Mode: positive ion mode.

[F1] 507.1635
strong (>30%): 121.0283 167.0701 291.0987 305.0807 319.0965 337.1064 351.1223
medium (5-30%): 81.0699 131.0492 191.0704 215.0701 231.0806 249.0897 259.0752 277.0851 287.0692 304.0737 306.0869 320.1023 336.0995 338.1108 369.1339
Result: Ion C28H27O9+, likely [M+H]+ of C28H26O9; structure open. tR 5.0 min.
Chance of each structure for C28H26O9 [M+H]+: COc1cc(C2Oc3c(OC)cc(C=CC=O)cc3C2COC(=O)c2ccc(O)cc2)cc(OC)c1O (in silico), p=0.21; something else, p=0.79
Fragment ions: 81.0699 C6H9+; 121.0283 C7H5O2+; 131.0492 C9H7O+; 167.0701 C9H11O3+; 191.0704 C11H11O3+; 215.0701 C13H11O3+; 231.0806 C17H11O+; 259.0752 C18H11O2+; 277.0851 C18H13O3+; 287.0692 C19H11O3+; 305.0807 C19H13O4+; 319.0965 C20H15O4+ (loss of C8H12O5); 337.1064 C20H17O5+ (loss of C8H10O4); 351.1223 C21H19O5+ (loss of C7H8O4); 369.1339 C21H21O6+ (loss of C7H6O3)

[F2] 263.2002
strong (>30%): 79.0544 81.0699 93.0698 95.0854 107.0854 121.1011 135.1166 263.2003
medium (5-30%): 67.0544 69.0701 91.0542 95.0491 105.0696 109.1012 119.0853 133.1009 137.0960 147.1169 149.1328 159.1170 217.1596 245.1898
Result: A weak lead: FA 17:3;O, C17H28O3, [M+H-H2O]+. tR 5.0 min.
Fragment ions: 67.0544 C5H7+ (loss of C12H20O2); 69.0701 C5H9+ (loss of C12H18O2); 79.0544 C6H7+ (loss of C11H20O2); 81.0699 C6H9+ (loss of C11H18O2); 91.0542 C7H7+ (loss of C10H20O2); 93.0698 C7H9+ (loss of C10H18O2); 95.0491 C6H7O+ (loss of C11H20O); 95.0854 C7H11+ (loss of C10H16O2); 105.0696 C8H9+ (loss of C9H18O2); 107.0854 C8H11+ (loss of C9H16O2); 109.1012 C8H13+ (loss of C9H14O2); 119.0853 C9H11+ (loss of C8H16O2); 121.1011 C9H13+ (loss of C8H14O2); 133.1009 C10H13+ (loss of C7H14O2); 135.1166 C10H15+ (loss of C7H12O2); 137.0960 C9H13O+ (loss of C8H14O); 147.1169 C11H15+ (loss of C6H12O2); 149.1328 C11H17+ (loss of C6H10O2); 159.1170 C12H15+ (loss of C5H12O2); 245.1898 C17H25O+ (loss of H2O); 263.2003 precursor

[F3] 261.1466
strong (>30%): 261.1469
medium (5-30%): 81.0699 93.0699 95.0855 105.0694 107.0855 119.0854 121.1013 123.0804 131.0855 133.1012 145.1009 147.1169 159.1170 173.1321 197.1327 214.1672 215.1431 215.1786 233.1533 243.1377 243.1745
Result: Ion formula probably C14H22NaO3+. This ion alone may not settle the call. tR 5.0 min.
Fragment ions: 81.0699 C6H9+ (loss of C8H13NaO3); 93.0699 C7H9+ (loss of C7H13NaO3); 95.0855 C7H11+ (loss of C7H11NaO3); 105.0694 C8H9+ (loss of C6H13NaO3); 107.0855 C8H11+ (loss of C6H11NaO3); 119.0854 C9H11+ (loss of C5H11NaO3); 121.1013 C9H13+ (loss of C5H9NaO3); 123.0804 C8H11O+ (loss of C6H11NaO2); 131.0855 C10H11+ (loss of C4H11NaO3); 133.1012 C10H13+ (loss of C4H9NaO3); 145.1009 C11H13+ (loss of C3H9NaO3); 147.1169 C11H15+ (loss of C3H7NaO3); 159.1170 C12H15+ (loss of C2H7NaO3); 173.1321 C13H17+ (loss of CH5NaO3); 261.1469 precursor

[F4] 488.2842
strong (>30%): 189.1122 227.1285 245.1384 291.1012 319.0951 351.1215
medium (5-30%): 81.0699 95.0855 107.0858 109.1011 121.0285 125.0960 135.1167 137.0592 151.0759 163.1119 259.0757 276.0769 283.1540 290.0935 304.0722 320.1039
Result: Ion formula probably C24H42NO9+. This ion alone may not settle the call. tR 5.0 min.
Fragment ions: 81.0699 C6H9+; 95.0855 C7H11+; 107.0858 C8H11+; 109.1011 C8H13+; 121.0285 C7H5O2+; 125.0960 C8H13O+; 135.1167 C10H15+; 137.0592 C8H9O2+; 151.0759 C9H11O2+; 163.1119 C11H15O+; 189.1122 C9H17O4+; 227.1285 C12H19O4+; 245.1384 C12H21O5+; 259.0757 C18H11O2+; 283.1540 C15H23O5+

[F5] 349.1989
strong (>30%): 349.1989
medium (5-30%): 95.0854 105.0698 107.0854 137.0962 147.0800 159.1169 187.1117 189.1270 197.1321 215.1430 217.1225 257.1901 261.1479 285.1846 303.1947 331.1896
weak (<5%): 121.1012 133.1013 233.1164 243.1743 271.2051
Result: Ion C20H29O5+, likely [M+H]+ of C20H28O5; structure open. tR 5.0 min.
Fragment ions: 95.0854 C7H11+; 105.0698 C8H9+; 107.0854 C8H11+; 121.1012 C9H13+; 133.1013 C10H13+; 137.0962 C9H13O+; 147.0800 C10H11O+; 159.1169 C12H15+ (loss of C8H14O5); 187.1117 C13H15O+ (loss of C7H14O4); 189.1270 C13H17O+ (loss of C7H12O4); 197.1321 C15H17+ (loss of C5H12O5); 215.1430 C15H19O+ (loss of C5H10O4); 217.1225 C14H17O2+ (loss of C6H12O3); 233.1164 C14H17O3+ (loss of C6H12O2); 243.1743 C17H23O+ (loss of C3H6O4); 257.1901 C18H25O+ (loss of C2H4O4); 261.1479 C16H21O3+ (loss of C4H8O2); 271.2051 C19H27O+ (loss of CH2O4); 285.1846 C19H25O2+ (loss of CH2O2 + H2O); 303.1947 C19H27O3+ (loss of CH2O2); 331.1896 C20H27O4+ (loss of H2O); 349.1989 precursor

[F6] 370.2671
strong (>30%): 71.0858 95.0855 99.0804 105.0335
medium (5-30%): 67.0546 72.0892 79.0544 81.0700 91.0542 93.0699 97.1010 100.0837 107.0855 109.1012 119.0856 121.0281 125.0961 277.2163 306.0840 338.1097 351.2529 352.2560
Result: Low-mass fragments fit 125.0961 C8H13O+, 119.0856 C9H11+, 109.1012 C8H13+, 107.0855 C8H11+, 99.0804 C6H11O+, 97.1010 C7H13+, 95.0855 C7H11+, 93.0699 C7H9+, 91.0542 C7H7+, 81.0700 C6H9+, 79.0544 C6H7+, 71.0858 C5H11+, 67.0546 C5H7+. tR 5.0 min.

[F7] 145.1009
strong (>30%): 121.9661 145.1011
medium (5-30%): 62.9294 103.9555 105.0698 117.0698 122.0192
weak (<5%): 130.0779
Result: Ion formula probably C11H13+. May be an in-source fragment. Much of the strong signal is not assigned to this ion. tR 5.1 min.

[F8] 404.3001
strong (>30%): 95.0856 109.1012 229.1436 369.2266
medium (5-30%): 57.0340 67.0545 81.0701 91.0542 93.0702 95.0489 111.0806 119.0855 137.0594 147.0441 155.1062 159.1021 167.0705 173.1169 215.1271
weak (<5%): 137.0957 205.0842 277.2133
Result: Ion formula probably C21H42NO6+. tR 5.1 min.
Fragment ions: 57.0340 C3H5O+; 67.0545 C5H7+; 81.0701 C6H9+; 91.0542 C7H7+; 93.0702 C7H9+; 95.0489 C6H7O+; 95.0856 C7H11+; 109.1012 C8H13+; 111.0806 C7H11O+; 119.0855 C9H11+; 137.0594 C8H9O2+; 137.0957 C9H13O+; 147.0441 C9H7O2+; 155.1062 C9H15O2+; 159.1021 C8H15O3+; 167.0705 C9H11O3+; 173.1169 C9H17O3+; 215.1271 C11H19O4+ (loss of C10H23NO2); 229.1436 C12H21O4+ (loss of C9H21NO2)

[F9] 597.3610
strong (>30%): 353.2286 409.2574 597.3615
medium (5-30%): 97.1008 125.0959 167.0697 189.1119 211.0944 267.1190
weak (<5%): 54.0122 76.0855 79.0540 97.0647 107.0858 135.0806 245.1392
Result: Ion C30H54NaO10+, likely [M+Na]+ of C30H54O10; structure open. tR 5.1 min.
Fragment ions: 79.0540 C6H7+; 97.0647 C6H9O+; 97.1008 C7H13+; 107.0858 C8H11+; 125.0959 C8H13O+; 135.0806 C9H11O+; 167.0697 C9H11O3+; 189.1119 C9H17O4+; 211.0944 C9H16NaO4+; 245.1392 C12H21O5+; 353.2286 C18H34NaO5+; 409.2574 C23H37O6+ (loss of C7H17NaO4); 597.3615 precursor

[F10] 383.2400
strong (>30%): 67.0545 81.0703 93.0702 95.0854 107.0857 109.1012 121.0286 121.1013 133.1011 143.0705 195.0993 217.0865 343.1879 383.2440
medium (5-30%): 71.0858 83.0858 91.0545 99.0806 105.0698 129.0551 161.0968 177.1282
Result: Low-mass fragments fit 143.0705 C7H11O3+, 133.1011 C10H13+, 121.1013 C9H13+, 109.1012 C8H13+, 107.0857 C8H11+, 105.0698 C8H9+, 99.0806 C6H11O+, 95.0854 C7H11+, 93.0702 C7H9+, 91.0545 C7H7+, 83.0858 C6H11+, 81.0703 C6H9+, 71.0858 C5H11+, 67.0545 C5H7+. Commonly read as 91.0545 (benzyl or tropylium), though other structures fit. tR 5.1 min.

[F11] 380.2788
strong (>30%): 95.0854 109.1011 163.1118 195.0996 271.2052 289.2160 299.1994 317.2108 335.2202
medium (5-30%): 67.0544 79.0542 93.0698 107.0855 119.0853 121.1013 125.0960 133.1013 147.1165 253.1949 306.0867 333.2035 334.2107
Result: Ion C22H38NO4+, likely [M+NH4]+ of C22H34O4; structure open. tR 5.1 min.
Fragment ions: 67.0544 C5H7+; 79.0542 C6H7+; 93.0698 C7H9+; 95.0854 C7H11+; 107.0855 C8H11+; 109.1011 C8H13+; 119.0853 C9H11+; 121.1013 C9H13+; 125.0960 C8H13O+; 133.1013 C10H13+; 147.1165 C11H15+; 163.1118 C11H15O+; 253.1949 C19H25+ (loss of C3H13NO4); 271.2052 C19H27O+ (loss of C3H11NO3); 289.2160 C19H29O2+ (loss of C3H9NO2); 299.1994 C20H27O2+ (loss of C2H11NO2); 317.2108 C20H29O3+ (loss of C2H9NO)

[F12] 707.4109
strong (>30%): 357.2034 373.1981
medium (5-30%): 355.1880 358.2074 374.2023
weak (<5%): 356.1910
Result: Ion formula probably C40H60NaO9+. tR 5.2 min.
Fragment ions: 355.1880 C20H28NaO4+; 357.2034 C20H30NaO4+; 373.1981 C20H30NaO5+

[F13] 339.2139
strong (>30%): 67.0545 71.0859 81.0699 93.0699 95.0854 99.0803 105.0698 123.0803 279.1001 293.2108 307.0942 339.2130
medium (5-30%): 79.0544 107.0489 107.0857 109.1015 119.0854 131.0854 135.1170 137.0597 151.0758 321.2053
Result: Low-mass fragments fit 137.0597 C8H9O2+, 135.1170 C10H15+, 131.0854 C10H11+, 123.0803 C8H11O+, 119.0854 C9H11+, 109.1015 C8H13+, 107.0857 C8H11+, 107.0489 C7H7O+, 105.0698 C8H9+, 99.0803 C6H11O+, 95.0854 C7H11+, 93.0699 C7H9+, 81.0699 C6H9+, 79.0544 C6H7+, 71.0859 C5H11+, 67.0545 C5H7+. tR 5.2 min.

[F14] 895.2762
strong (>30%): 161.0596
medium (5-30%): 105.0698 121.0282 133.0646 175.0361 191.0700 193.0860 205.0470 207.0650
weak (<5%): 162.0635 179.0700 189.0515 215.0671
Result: Ion C46H48NaO17+, likely [M+Na]+ of C46H48O17; structure open. tR 5.2 min.
Fragment ions: 105.0698 C8H9+; 121.0282 C7H5O2+; 133.0646 C9H9O+; 161.0596 C10H9O2+; 175.0361 C8H8NaO3+; 189.0515 C9H10NaO3+; 191.0700 C11H11O3+; 193.0860 C11H13O3+; 205.0470 C9H10NaO4+; 207.0650 C11H11O4+

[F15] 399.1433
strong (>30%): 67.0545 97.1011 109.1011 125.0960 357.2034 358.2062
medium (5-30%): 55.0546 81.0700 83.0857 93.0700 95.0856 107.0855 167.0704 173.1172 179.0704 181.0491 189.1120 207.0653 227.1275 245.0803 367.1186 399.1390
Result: Precursor loses CH4O to 367.1186. Low-mass fragments fit 173.1172 C9H17O3+, 167.0704 C9H11O3+, 125.0960 C8H13O+, 109.1011 C8H13+, 107.0855 C8H11+, 97.1011 C7H13+, 95.0856 C7H11+, 93.0700 C7H9+, 83.0857 C6H11+, 81.0700 C6H9+, 67.0545 C5H7+, 55.0546 C4H7+. tR 5.2 min.

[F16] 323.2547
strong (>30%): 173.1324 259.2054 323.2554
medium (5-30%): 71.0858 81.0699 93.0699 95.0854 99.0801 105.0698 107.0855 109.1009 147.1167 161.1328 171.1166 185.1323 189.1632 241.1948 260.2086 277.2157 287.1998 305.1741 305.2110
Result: Low-mass fragments fit 109.1009 C8H13+, 107.0855 C8H11+, 105.0698 C8H9+, 99.0801 C6H11O+, 95.0854 C7H11+, 93.0699 C7H9+, 81.0699 C6H9+, 71.0858 C5H11+. tR 5.2 min.

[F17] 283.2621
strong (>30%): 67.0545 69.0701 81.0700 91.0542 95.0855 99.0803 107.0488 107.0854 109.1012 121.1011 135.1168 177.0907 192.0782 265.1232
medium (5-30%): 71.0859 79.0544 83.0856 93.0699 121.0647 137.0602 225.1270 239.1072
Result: Ion C18H35O2+, likely [M+H]+ of C18H34O2; structure open. tR 5.2 min.
Fragment ions: 67.0545 C5H7+; 69.0701 C5H9+; 71.0859 C5H11+; 79.0544 C6H7+; 81.0700 C6H9+; 83.0856 C6H11+; 91.0542 C7H7+ (loss of C11H28O2); 93.0699 C7H9+ (loss of C11H26O2); 95.0855 C7H11+ (loss of C11H24O2); 99.0803 C6H11O+ (loss of C12H24O); 107.0854 C8H11+ (loss of C10H24O2); 109.1012 C8H13+ (loss of C10H22O2); 121.1011 C9H13+ (loss of C9H22O2); 135.1168 C10H15+ (loss of C8H20O2)

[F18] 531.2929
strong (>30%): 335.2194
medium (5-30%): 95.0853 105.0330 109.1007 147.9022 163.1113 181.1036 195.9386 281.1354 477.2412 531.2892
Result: Low-mass fragments fit 163.1113 C11H15O+, 109.1007 C8H13+, 95.0853 C7H11+. tR 5.3 min.

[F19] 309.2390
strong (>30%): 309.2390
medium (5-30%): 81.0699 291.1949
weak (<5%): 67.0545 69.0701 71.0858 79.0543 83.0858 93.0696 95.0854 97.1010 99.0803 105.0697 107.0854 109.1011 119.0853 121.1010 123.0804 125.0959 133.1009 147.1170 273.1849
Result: Ion formula probably C17H34NaO3+. This ion alone may not settle the call. tR 5.3 min.
Fragment ions: 67.0545 C5H7+; 69.0701 C5H9+; 71.0858 C5H11+; 79.0543 C6H7+; 81.0699 C6H9+; 83.0858 C6H11+; 93.0696 C7H9+; 95.0854 C7H11+; 97.1010 C7H13+; 99.0803 C6H11O+; 105.0697 C8H9+; 107.0854 C8H11+; 109.1011 C8H13+; 119.0853 C9H11+ (loss of C8H23NaO3); 121.1010 C9H13+ (loss of C8H21NaO3); 123.0804 C8H11O+ (loss of C9H23NaO2); 125.0959 C8H13O+ (loss of C9H21NaO2); 133.1009 C10H13+ (loss of C7H21NaO3); 147.1170 C11H15+ (loss of C6H19NaO3); 309.2390 precursor

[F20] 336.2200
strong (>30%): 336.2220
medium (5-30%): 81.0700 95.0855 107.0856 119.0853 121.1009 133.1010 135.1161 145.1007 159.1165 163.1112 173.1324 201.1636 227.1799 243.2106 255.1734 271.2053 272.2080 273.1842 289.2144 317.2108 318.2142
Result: Low-mass fragments fit 173.1324 C13H17+, 159.1165 C12H15+, 145.1007 C11H13+, 133.1010 C10H13+, 121.1009 C9H13+, 119.0853 C9H11+, 107.0856 C8H11+, 95.0855 C7H11+, 81.0700 C6H9+. tR 5.3 min.

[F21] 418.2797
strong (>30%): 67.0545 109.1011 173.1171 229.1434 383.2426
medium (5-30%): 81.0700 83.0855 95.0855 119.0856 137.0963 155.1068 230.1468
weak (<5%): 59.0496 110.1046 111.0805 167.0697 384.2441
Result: Ion formula probably C21H40NO7+. tR 5.3 min.
Fragment ions: 67.0545 C5H7+; 81.0700 C6H9+; 83.0855 C6H11+; 95.0855 C7H11+; 109.1011 C8H13+; 111.0805 C7H11O+; 119.0856 C9H11+; 137.0963 C9H13O+; 155.1068 C9H15O2+; 173.1171 C9H17O3+; 229.1434 C12H21O4+ (loss of C9H19NO3); 383.2426 C21H35O6+ (loss of H2O + NH3)

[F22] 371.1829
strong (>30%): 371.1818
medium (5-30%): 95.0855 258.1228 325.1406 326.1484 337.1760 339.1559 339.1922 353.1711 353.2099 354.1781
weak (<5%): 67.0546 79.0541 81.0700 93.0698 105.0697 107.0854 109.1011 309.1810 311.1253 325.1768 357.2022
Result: Ion formula probably C20H28NaO5+. This ion alone may not settle the call. tR 5.3 min.
Fragment ions: 67.0546 C5H7+; 79.0541 C6H7+; 81.0700 C6H9+; 93.0698 C7H9+; 95.0855 C7H11+; 105.0697 C8H9+; 107.0854 C8H11+; 109.1011 C8H13+; 258.1228 C14H19NaO3+•; 311.1253 C17H20NaO4+ (loss of C3H8O); 325.1406 C18H22NaO4+ (loss of C2H6O); 325.1768 C19H26NaO3+ (loss of CH2O2); 326.1484 C18H23NaO4+•; 339.1559 C19H24NaO4+ (loss of CH4O); 353.1711 C20H26NaO4+ (loss of H2O); 371.1818 precursor

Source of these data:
MS platform: Q Exactive
Preparation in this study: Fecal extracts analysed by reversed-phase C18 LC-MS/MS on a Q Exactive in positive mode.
Sample metadata: run type: medium control
Project: ONR Primary - Rat - fecal
Tags: ONR, Stool, metabolomics, sleep, GNPS
